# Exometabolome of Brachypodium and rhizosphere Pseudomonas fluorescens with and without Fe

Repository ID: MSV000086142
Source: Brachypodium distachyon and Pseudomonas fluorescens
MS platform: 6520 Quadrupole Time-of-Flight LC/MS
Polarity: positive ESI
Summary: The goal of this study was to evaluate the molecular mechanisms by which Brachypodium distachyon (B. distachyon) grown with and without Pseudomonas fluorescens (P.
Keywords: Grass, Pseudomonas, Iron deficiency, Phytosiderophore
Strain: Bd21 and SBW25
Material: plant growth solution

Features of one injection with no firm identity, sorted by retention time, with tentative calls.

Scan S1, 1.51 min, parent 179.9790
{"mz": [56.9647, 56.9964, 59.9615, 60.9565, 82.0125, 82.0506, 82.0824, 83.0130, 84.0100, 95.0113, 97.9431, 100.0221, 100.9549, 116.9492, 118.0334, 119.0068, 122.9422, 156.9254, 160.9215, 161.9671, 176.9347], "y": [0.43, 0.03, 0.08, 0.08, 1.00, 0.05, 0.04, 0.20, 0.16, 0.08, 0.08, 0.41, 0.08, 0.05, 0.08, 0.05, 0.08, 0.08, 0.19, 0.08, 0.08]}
Mass differences fit SO3 to 100.0221. No formula scored well. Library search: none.

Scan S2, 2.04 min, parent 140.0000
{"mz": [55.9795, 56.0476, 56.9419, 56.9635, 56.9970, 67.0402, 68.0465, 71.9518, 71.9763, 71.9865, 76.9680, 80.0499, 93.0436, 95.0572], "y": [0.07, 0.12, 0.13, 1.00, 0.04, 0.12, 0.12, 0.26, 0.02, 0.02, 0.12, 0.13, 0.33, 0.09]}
No formula scored well. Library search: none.

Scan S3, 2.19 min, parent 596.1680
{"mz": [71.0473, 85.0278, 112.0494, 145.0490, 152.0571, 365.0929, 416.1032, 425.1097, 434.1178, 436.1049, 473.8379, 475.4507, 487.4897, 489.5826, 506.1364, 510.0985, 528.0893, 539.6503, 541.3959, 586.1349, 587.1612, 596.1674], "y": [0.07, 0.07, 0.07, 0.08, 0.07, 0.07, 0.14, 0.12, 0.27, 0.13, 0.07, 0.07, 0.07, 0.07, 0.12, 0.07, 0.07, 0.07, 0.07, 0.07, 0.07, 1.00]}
Mass differences fit C6H10O5 to 434.1178, C6H12O6 to 416.1032. Small ions: 85.0278 C4H5O2+. No formula scored well. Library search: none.

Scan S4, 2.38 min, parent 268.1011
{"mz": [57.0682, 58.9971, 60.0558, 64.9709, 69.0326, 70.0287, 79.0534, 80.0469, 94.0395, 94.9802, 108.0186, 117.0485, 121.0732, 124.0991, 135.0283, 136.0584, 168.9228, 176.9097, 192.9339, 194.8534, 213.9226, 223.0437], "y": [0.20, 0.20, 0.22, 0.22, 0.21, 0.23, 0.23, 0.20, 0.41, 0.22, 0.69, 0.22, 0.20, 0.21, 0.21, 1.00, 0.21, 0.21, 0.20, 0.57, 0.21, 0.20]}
Mass differences fit C2H7N to 223.0437. Small ions: 79.0534 C6H7+, 70.0287 C3H4NO+. No formula scored well. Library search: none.

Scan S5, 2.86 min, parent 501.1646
{"mz": [171.0752, 188.9652, 226.0640, 245.0959, 270.8848, 298.0865, 327.1263, 339.1597, 351.1018, 359.0033, 360.0844, 371.2365, 381.1268, 385.1689, 399.1312, 401.0161, 406.8788, 411.1259, 429.1409, 429.8986, 444.7622, 501.1649], "y": [0.01, 0.04, 0.06, 0.05, 0.01, 0.16, 0.04, 0.04, 0.02, 0.04, 0.04, 0.04, 0.04, 0.04, 0.03, 0.03, 0.04, 0.04, 0.12, 0.01, 0.04, 1.00], "label": ["C7H11N2O3+", "", "", "", "", "C11H17NNaO7+", "C12H23O10+", "", "", "", "", "", "C17H21N2O8+", "C15H29O11+", "", "", "", "C19H23O10+ loss of H7N2NaO2", "", "", "", "C19H30N2NaO12+ (precursor)"]}
Tentatively (NAG)(anNAM)-None, CC(=O)NC1C(OC2C3COC(O3)C(NC(C)=O)C2OC(C)C(=O)O)OC(CO)C(O)C1O (C19H30N2O12, [M+Na]+). This scan alone may not settle the call. (p = 0.50).
Structure candidates for C19H30N2O12 [M+Na]+, most likely first: (NAG)(anNAM)-None, CC(=O)NC1C(OC2C3COC(O3)C(NC(C)=O)C2OC(C)C(=O)O)OC(CO)C(O)C1O: 50%; none of these: 50%

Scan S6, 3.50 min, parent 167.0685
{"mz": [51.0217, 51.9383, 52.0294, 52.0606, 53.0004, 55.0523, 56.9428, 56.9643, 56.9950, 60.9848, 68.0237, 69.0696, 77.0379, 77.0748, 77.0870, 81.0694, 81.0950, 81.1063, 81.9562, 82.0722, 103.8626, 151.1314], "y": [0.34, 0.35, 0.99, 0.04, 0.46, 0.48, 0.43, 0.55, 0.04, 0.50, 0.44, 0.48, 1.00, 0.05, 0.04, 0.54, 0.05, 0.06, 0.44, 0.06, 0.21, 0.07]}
Likely formula C9H10O3 ([M+H]+, ion C9H11O3+). Much of the strong signal is not assigned to this ion.

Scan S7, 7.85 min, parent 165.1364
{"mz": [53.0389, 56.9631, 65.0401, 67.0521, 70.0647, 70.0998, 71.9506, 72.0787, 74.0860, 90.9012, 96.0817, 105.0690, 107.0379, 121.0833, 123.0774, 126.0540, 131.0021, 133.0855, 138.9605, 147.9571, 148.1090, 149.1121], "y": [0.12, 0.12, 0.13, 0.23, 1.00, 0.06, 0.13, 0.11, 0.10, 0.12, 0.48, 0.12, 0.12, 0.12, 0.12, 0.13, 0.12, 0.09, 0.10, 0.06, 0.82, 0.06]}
Mass differences fit NH3 to 148.1090. Small ions: 105.0690 C8H9+, 70.0647 C4H8N+. Possible markers: 70.0647 (proline immonium). No formula scored well. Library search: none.

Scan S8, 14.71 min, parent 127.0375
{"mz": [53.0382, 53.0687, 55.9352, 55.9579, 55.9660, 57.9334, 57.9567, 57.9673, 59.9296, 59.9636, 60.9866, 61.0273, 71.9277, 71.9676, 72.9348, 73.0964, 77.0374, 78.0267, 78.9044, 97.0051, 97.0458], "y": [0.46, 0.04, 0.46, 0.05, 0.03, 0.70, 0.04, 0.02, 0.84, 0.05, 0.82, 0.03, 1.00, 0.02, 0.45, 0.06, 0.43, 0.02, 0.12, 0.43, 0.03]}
Composition C6H7O3+; not identified further. This scan alone may not settle the call. Much of the strong signal is not assigned to this ion.

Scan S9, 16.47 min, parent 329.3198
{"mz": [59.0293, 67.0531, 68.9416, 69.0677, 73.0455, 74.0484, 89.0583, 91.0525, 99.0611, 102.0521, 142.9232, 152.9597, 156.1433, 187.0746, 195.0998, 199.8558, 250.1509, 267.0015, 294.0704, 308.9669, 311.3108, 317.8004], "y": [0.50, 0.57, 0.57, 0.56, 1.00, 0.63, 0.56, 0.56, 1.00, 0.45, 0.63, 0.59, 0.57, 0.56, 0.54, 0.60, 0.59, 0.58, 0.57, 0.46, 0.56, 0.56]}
Small ions: 89.0583 C4H9O2+, 67.0531 C5H7+. Possible markers: 89.0583 (polyethylene glycol unit). No formula scored well. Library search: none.

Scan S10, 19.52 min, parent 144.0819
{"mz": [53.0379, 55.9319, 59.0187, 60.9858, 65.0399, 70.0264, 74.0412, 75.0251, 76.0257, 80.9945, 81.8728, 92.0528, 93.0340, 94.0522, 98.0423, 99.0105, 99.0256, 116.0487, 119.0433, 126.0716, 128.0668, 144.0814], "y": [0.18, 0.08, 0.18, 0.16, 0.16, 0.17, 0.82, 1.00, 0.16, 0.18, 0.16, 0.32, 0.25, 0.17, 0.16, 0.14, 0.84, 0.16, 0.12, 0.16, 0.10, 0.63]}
Mass differences fit H2O to 126.0716. Small ions: 116.0487 C8H6N+, 53.0379 C4H5+. No formula scored well. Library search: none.

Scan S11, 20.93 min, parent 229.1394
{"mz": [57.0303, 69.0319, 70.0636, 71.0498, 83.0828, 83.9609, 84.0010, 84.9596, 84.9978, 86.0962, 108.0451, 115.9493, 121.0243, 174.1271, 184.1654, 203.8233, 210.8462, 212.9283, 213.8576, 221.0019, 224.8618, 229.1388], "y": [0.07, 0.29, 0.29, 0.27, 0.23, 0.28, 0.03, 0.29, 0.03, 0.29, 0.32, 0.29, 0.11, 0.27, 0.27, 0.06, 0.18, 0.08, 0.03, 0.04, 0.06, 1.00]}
Mass differences fit C6H10O4 to 83.0828. Small ions: 70.0636 C4H8N+. Possible markers: 70.0636 (proline immonium). No formula scored well. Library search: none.

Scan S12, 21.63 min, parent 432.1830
{"mz": [57.0322, 69.0335, 85.0273, 88.0788, 97.0272, 103.0370, 127.0372, 145.0475, 154.0852, 169.0824, 187.0569, 212.9779, 217.0816, 268.1731, 280.0571, 309.0577, 319.1111, 330.1067, 330.9813, 359.1081, 376.6812, 413.9797], "y": [0.11, 0.13, 0.50, 0.11, 0.24, 0.23, 1.00, 0.58, 0.11, 0.12, 0.31, 0.12, 0.13, 0.11, 0.11, 0.11, 0.11, 0.12, 0.12, 0.11, 0.13, 0.12], "label": ["C3H5O+", "C4H5O+", "C4H5O2+", "", "C5H5O2+", "C4H7O3+", "C6H7O3+", "C6H9O4+", "C8H12NO2+", "", "", "", "", "C11H26NO6+", "", "", "", "C18H18O6+•", "", "", "", ""]}
Best ion formula, uncertain: C19H30NO10+. (p = 0.84)

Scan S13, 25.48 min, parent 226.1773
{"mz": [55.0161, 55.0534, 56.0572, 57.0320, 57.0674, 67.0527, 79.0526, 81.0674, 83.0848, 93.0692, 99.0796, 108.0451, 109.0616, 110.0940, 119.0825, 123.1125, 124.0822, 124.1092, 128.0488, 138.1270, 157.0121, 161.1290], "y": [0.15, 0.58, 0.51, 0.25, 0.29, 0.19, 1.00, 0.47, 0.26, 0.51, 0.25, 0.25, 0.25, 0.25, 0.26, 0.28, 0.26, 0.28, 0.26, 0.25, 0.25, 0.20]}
Best ion formula, uncertain: C13H24NO2+. Much of the strong signal is not assigned to this ion.

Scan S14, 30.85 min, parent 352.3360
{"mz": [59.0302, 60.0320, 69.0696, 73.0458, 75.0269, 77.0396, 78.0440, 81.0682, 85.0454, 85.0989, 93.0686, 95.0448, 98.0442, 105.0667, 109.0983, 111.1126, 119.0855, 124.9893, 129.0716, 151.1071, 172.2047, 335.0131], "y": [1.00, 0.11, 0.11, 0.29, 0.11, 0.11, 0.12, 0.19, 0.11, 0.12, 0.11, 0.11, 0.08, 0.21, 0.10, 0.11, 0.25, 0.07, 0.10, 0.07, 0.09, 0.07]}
Small ions: 119.0855 C9H11+, 93.0686 C7H9+, 69.0696 C5H9+. No formula scored well. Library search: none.

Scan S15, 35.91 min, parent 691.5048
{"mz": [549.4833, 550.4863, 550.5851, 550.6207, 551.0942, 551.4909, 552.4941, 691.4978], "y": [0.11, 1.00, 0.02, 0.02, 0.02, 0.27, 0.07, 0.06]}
Best ion formula, uncertain: C37H73NO8P+. What was isolated is the M+1 isotope of that ion. (p = 0.87)

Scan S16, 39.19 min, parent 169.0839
{"mz": [57.0323, 57.0763, 68.0549, 79.0540, 79.0896, 85.9441, 95.0848, 95.1266, 98.0344, 98.0647, 105.8786, 109.0641, 109.0969, 111.0408, 111.1033, 123.0801, 123.1282, 124.8508, 125.0585, 125.1031, 146.1242], "y": [0.71, 0.02, 0.24, 0.38, 0.03, 0.39, 0.74, 0.03, 0.45, 0.05, 0.04, 0.76, 0.49, 0.39, 0.03, 1.00, 0.06, 0.06, 0.40, 0.03, 0.06], "label": ["C3H5O+", "", "", "C6H7+ loss of C3H6O3", "", "", "C7H11+ loss of C2H2O3", "", "", "", "", "C7H9O+ loss of C2H4O2", "", "", "", "C8H11O+ loss of CH2O2", "", "", "C7H9O2+ loss of C2H4O", "", ""]}
Likely formula C9H12O3 ([M+H]+, ion C9H13O3+). (p = 0.81)
